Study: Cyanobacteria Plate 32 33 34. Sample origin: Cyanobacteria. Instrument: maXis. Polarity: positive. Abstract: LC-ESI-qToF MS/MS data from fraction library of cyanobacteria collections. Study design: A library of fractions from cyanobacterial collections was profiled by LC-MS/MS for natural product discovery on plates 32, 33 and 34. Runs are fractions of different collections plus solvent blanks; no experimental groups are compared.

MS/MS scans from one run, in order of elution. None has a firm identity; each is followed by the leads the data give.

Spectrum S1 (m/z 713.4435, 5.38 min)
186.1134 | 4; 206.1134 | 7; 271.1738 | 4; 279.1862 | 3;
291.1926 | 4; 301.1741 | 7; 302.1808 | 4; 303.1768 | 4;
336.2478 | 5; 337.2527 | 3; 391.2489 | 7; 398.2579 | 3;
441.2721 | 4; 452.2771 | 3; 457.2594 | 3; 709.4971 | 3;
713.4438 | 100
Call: Tentative composition C36H66NaO12+. Another ion of the same compound would help confirm this.

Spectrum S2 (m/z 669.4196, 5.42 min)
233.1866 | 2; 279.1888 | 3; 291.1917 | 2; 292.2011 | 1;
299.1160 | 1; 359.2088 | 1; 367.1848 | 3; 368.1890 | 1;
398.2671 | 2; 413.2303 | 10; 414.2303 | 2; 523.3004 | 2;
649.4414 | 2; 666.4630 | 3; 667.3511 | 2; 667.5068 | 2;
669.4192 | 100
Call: Composition C34H62NaO11+; not identified further. Another ion of the same compound would help confirm this.

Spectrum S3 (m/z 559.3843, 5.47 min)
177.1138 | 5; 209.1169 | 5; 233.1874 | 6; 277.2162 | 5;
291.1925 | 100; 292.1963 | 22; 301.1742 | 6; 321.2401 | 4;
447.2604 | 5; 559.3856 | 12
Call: Composition C30H55O9+; not identified further. This scan alone may not settle the call. Much of the strong signal is not assigned to this ion.

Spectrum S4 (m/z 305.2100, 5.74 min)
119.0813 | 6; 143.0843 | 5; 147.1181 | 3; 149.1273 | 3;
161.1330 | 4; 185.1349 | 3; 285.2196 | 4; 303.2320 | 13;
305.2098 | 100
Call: Composition C19H29O3+; not identified further. This scan alone may not settle the call.

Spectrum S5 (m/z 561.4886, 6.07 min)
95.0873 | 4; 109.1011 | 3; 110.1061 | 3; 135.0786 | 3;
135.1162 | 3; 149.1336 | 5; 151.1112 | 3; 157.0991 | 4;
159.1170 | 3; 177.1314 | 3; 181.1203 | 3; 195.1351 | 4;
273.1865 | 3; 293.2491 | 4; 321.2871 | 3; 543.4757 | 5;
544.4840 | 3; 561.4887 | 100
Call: Tentative composition C36H65O4+.

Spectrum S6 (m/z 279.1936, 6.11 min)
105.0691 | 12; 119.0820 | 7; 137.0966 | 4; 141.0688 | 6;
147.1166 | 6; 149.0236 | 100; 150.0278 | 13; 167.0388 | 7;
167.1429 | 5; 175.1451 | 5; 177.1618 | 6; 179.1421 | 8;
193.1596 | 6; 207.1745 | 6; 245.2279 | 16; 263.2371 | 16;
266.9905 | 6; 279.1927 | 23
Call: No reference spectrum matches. No confident formula. Low-mass fragments fit 147.1166 C11H15+, 105.0691 C8H9+.

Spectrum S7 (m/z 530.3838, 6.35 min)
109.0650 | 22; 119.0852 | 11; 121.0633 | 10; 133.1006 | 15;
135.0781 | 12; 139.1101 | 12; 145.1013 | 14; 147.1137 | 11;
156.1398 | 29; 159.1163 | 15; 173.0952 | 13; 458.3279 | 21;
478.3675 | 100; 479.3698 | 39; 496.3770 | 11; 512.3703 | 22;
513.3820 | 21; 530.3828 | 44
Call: Composition C32H52NO5+; not identified further.

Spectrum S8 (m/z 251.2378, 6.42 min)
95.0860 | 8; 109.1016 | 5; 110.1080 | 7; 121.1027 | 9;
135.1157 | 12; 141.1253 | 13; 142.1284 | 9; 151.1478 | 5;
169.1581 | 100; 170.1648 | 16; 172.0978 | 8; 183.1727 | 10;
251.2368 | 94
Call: C17H31O+; most likely C17H30O as [M+H]+. No structure assigned.
Chance of each structure for C17H30O [M+H]+: CCCCCCCCC(=O)C=CC1CCCCC1 (in silico) 0.15; 1,5-dicyclohexylpentan-3-one, O=C(CCC1CCCCC1)CCC1CCCCC1 0.03; none of these 0.82
Fragment ions: m/z 95.0860 C7H11+; m/z 109.1016 C8H13+; m/z 135.1157 C10H15+; m/z 151.1478 C11H19+; m/z 169.1581 C11H21O+ (C6H10 lost); m/z 251.2368 precursor
